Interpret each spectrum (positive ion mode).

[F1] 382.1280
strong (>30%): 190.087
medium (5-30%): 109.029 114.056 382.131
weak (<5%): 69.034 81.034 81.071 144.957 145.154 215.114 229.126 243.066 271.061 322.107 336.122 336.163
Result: Tentative composition C21H20NO6+. This scan alone may not settle the call. Estimated probability 0.75. tR 746 s.
Peak formulas, by exact mass: 382.131 = C21H20NO6+ (precursor); 271.061 = C15H11O5+; 190.087 = C11H12NO2+; 114.056 = C5H8NO2+; 109.029 = C6H5O2+

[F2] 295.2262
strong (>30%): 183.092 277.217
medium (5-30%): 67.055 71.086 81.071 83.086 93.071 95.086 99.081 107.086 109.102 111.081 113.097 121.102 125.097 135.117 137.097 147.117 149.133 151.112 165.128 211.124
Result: Precursor loses H2O to 277.217. Small ions: 165.128 C11H17O+, 151.112 C10H15O+, 149.133 C11H17+, 147.117 C11H15+, 137.097 C9H13O+, 135.117 C10H15+, 125.097 C8H13O+, 121.102 C9H13+, 113.097 C7H13O+, 111.081 C7H11O+, 109.102 C8H13+, 107.086 C8H11+, 99.081 C6H11O+, 95.086 C7H11+, 93.071 C7H9+, 83.086 C6H11+, 81.071 C6H9+, 71.086 C5H11+. tR 745 s.

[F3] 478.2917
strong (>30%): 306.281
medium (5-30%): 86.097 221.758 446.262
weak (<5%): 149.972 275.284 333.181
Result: Tentative composition C23H45NO7P+. Estimated probability 0.52. tR 745 s.
Candidates for C23H44NO7P [M+H]+, with the chance of each: GP-NAE 18:2, CCCCCC=CCC=CCCCCCCCC(=O)NCCOP(=O)(O)OCC(O)CO (43%); none of these (57%)
Peak formulas, by exact mass: 306.281 = C20H36NO+; 86.097 = C5H12N+

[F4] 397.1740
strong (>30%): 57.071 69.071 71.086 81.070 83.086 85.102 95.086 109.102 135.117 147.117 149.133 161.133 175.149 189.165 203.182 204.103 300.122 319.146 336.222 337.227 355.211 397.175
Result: Small ions: 161.133 C12H17+, 149.133 C11H17+, 147.117 C11H15+, 135.117 C10H15+, 109.102 C8H13+, 95.086 C7H11+, 85.102 C6H13+, 83.086 C6H11+, 81.070 C6H9+, 71.086 C5H11+, 69.071 C5H9+, 57.071 C4H9+. tR 747 s.

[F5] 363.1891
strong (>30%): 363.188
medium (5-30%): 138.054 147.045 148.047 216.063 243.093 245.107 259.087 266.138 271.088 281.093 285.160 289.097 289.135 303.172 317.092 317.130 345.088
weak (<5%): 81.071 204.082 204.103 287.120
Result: Small ions: 81.071 C6H9+. tR 745 s.

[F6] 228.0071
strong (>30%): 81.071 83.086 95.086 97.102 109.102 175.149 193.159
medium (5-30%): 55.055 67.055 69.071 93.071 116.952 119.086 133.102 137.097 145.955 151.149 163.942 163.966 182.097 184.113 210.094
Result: Unassigned. tR 746 s.

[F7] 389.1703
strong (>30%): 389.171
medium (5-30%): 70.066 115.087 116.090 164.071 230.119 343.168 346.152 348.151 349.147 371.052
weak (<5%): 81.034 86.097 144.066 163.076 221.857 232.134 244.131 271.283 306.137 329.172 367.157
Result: Precursor loses CH2O2 to 343.168. Small ions: 144.066 C6H10NO3+, 115.087 C5H11N2O+, 86.097 C5H12N+, 81.034 C5H5O+, 70.066 C4H8N+. Commonly read as 70.066 (proline immonium), though other structures fit. tR 747 s.

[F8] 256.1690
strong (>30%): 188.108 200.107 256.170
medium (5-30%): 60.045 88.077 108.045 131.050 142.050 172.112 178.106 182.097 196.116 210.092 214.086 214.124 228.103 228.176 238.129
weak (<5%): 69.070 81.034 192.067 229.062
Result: Tentative composition C17H22NO+. Estimated probability 0.75. tR 748 s.
Peak formulas, by exact mass: 256.170 = C17H22NO+ (precursor); 228.176 = C16H22N+; 214.124 = C14H16NO+; 200.107 = C13H14NO+; 188.108 = C12H14NO+; 182.097 = C13H12N+; 172.112 = C12H14N+; 131.050 = C9H7O+; 108.045 = C6H6NO+; 88.077 = C4H10NO+; 81.034 = C5H5O+; 69.070 = C5H9+; 60.045 = C2H6NO+

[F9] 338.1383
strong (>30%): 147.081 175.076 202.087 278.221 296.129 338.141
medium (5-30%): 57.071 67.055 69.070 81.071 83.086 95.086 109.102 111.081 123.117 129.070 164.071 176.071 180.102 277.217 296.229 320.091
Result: Precursor loses C2H2O to 296.129. Small ions: 129.070 C10H9+, 123.117 C9H15+, 111.081 C7H11O+, 109.102 C8H13+, 95.086 C7H11+, 83.086 C6H11+, 81.071 C6H9+, 69.070 C5H9+, 67.055 C5H7+, 57.071 C4H9+. tR 748 s.

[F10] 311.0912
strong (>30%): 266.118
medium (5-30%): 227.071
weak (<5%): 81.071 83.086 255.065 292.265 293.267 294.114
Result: Tentative composition C18H15O5+. This spectrum alone may not be enough to confirm it. Much of the strong signal is not assigned to this ion. tR 748 s.

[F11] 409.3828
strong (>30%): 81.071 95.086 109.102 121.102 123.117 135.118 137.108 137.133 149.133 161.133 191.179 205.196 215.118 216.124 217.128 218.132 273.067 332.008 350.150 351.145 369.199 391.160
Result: Small ions: 161.133 C12H17+, 149.133 C11H17+, 137.133 C10H17+, 137.108 C8H13N2+, 135.118 C10H15+, 121.102 C9H13+, 109.102 C8H13+, 95.086 C7H11+, 81.071 C6H9+. tR 749 s.

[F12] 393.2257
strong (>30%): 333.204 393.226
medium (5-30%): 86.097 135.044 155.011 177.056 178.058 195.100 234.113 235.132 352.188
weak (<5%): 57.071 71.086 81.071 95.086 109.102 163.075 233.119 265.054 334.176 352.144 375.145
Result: Small ions: 109.102 C8H13+, 95.086 C7H11+, 86.097 C5H12N+, 81.071 C6H9+, 71.086 C5H11+, 57.071 C4H9+. Commonly read as 86.097 (leucine or isoleucine immonium), though other structures fit. tR 746 s.

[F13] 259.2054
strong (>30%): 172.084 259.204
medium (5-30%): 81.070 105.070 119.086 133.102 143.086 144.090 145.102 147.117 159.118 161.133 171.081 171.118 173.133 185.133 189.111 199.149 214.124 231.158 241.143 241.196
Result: The ion is C18H27O+. Estimated probability 0.97. tR 746 s.
Peak formulas, by exact mass: 241.196 = C18H25+; 199.149 = C15H19+; 185.133 = C14H17+; 173.133 = C13H17+; 171.118 = C13H15+; 161.133 = C12H17+; 159.118 = C12H15+; 147.117 = C11H15+; 145.102 = C11H13+; 143.086 = C11H11+; 133.102 = C10H13+; 119.086 = C9H11+; 105.070 = C8H9+; 81.070 = C6H9+

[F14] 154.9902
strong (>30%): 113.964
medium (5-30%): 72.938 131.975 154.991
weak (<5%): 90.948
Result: Likely inorganic or metal-containing ion. Estimated probability 0.80. tR 749 s.

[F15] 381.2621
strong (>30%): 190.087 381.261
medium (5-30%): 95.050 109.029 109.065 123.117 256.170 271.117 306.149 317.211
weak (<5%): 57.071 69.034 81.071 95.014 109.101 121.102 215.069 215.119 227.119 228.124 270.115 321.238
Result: Small ions: 123.117 C9H15+, 121.102 C9H13+, 109.101 C8H13+, 109.065 C7H9O+, 109.029 C6H5O2+, 95.050 C6H7O+, 69.034 C4H5O+. tR 748 s.

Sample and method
Source given for the study: cereal vinegar sediment (food)
Instrument: Q Exactive HF-X
Run details: extract: 80% methanol; material: cereal vinegar sediment; method: positive mode, HSS T3, Q Exactive HF-X
Title: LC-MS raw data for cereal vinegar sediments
Keywords: cereal vinegar sediment, LC-MS
